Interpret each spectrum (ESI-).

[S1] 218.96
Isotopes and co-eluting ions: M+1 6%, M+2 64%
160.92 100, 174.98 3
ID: Ion formula C8H5Cl2O3-; adduct and structure open. This scan alone may not settle the call. tR 44.0 min. CE 35.

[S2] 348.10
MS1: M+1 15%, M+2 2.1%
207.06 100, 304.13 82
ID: [M-H]- of C16H19N3O4S; a weak lead is Ampicillin, CC1(C)SC2C(NC(=O)C(N)c3ccccc3)C(=O)N2C1C(=O)O or something close to it. tR 44.0 min. CE 35.
Structure candidates for C16H19N3O4S [M-H]-, most likely first: Ampicillin, CC1(C)SC2C(NC(=O)C(N)c3ccccc3)C(=O)N2C1C(=O)O (0.60); CC1(C)SC2CN(NC(=O)Cc3ccccc3)C(=O)N2C1C(=O)O (0.07); Penicillin T, CC1(C)SC2C(NC(=O)Cc3ccc(N)cc3)C(=O)N2C1C(=O)O (0.07); cephradine, CC1=C(C(=O)O)N2C(=O)C(NC(=O)C(N)C3=CCC=CC3)C2SC1 (0.05); other (0.21)

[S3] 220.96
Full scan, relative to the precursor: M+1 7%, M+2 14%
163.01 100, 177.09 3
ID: Ion formula C8H5Cl2O3-; adduct and structure open. What was isolated is the M+2 isotope of that ion. tR 44.0 min. CE 35.

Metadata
Listed for the study as a whole: Jatropha curcas, blank sample
MS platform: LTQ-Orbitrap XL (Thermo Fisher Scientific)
Sample: isolate: KDRI2022_SE15_JC0002; dev stage: stage 2; organism: Jatropha curcas
Data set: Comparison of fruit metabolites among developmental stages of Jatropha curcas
